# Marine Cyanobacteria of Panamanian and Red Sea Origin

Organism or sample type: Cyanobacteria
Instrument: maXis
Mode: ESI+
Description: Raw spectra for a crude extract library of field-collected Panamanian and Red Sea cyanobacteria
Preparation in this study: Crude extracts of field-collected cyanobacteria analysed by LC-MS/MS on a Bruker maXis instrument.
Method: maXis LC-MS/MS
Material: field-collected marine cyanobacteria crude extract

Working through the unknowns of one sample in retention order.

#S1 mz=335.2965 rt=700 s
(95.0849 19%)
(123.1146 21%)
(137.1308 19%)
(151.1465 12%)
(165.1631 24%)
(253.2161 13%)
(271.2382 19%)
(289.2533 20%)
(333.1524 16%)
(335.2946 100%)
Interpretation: Tentatively the lipid FA 20:3 ethyl ester (C22H38O2, [M+H]+).

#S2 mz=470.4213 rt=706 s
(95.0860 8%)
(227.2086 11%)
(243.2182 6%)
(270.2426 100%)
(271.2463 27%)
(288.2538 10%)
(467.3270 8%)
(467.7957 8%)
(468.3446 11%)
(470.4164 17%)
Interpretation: [M+H]+ of C28H55NO4; a weak lead is 2-[dodecanoyl(2-hydroxyethyl)amino]ethyl dodecanoate, CCCCCCCCCCCC(=O)OCCN(CCO)C(=O)CCCCCCCCCCC or something close to it. Likely class: Fatty Acyls. Confidence 0.60.
Candidates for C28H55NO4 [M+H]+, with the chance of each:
- 2-[dodecanoyl(2-hydroxyethyl)amino]ethyl dodecanoate, CCCCCCCCCCCC(=O)OCCN(CCO)C(=O)CCCCCCCCCCC 60%
- something else 40%
Fragment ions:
- 95.0860 C7H11+
- 270.2426 C16H32NO2+
- 288.2538 C16H34NO3+ (C12H22O lost)
- 470.4164 C28H56NO4+ (precursor)

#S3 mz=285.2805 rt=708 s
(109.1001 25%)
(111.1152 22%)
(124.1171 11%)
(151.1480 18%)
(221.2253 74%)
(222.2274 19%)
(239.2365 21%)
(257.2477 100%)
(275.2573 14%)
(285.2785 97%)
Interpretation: Ion formula probably C18H37O2+. Confidence 0.84.
Candidates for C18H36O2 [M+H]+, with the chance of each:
- ethyl hexadecanoate, CCCCCCCCCCCCCCCC(=O)OCC 10%
- something else 90%
Fragment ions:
- 109.1001 C8H13+ (C10H24O2 lost)
- 111.1152 C8H15+ (C10H22O2 lost)
- 151.1480 C11H19+ (C7H18O2 lost)
- 221.2253 C16H29+ (C2H8O2 lost)
- 239.2365 C16H31O+ (C2H6O lost)
- 257.2477 C16H33O2+ (C2H4 lost)
- 285.2785 C18H37O2+ (precursor)

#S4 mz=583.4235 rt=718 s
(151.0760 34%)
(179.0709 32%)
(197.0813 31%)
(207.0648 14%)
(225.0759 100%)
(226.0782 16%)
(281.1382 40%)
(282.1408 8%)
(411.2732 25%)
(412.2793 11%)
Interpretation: Ion C33H59O8+, likely [M+H]+ of C33H58O8; structure open. Another ion of the same compound would help confirm this. Confidence 0.73.
Fragment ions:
- 151.0760 C9H11O2+
- 179.0709 C10H11O3+
- 197.0813 C10H13O4+
- 207.0648 C11H11O4+
- 225.0759 C11H13O5+
- 281.1382 C15H21O5+
- 411.2732 C23H39O6+ (C10H20O2 lost)

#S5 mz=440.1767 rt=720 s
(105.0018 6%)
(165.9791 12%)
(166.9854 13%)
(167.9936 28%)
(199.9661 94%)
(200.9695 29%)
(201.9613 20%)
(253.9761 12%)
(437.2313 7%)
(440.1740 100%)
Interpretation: Ion C22H34NO2S3+, likely [M+H]+ of C22H33NO2S3; structure open.

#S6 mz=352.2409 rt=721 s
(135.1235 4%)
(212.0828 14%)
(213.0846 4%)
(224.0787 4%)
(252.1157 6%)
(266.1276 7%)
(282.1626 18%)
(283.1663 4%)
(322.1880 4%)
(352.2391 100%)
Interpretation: [M+H]+ of C22H29N3O; best candidate, uncertain: CCC(C)(C)c1cc(-n2nc3ccccc3n2)c(O)c(C(C)(C)CC)c1. A better scan would help confirm this. Confidence 0.69.
Candidates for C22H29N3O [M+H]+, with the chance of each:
- CCC(C)(C)c1cc(-n2nc3ccccc3n2)c(O)c(C(C)(C)CC)c1 69%
- something else 31%
Fragment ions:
- 212.0828 C12H10N3O+ (C10H20 lost)
- 252.1157 C15H14N3O+ (C7H16 lost)
- 266.1276 C16H16N3O+ (C6H14 lost)
- 282.1626 C17H20N3O+ (C5H10 lost)
- 322.1880 C20H24N3O+ (C2H6 lost)
- 352.2391 C22H30N3O+ (precursor)

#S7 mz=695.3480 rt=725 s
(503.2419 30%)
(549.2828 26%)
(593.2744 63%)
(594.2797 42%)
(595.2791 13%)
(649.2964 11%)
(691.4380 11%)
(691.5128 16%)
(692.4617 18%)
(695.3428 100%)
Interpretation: Ion formula probably C40H47N4O7+. A better scan would help confirm this. Confidence 0.64.
Fragment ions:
- 593.2744 C35H37N4O5+ (C5H10O2 lost)
- 695.3428 C40H47N4O7+ (precursor)

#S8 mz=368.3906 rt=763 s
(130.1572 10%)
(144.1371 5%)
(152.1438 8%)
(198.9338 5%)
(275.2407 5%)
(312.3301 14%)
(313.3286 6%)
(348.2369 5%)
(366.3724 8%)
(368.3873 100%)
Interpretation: Ion formula probably C24H50NO+. A better scan would help confirm this.

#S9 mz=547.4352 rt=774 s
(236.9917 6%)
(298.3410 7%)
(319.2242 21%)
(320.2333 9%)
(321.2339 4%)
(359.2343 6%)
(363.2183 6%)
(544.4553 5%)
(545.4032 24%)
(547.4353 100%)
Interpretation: Composition C34H59O5+; not identified further. A better scan would help confirm this.
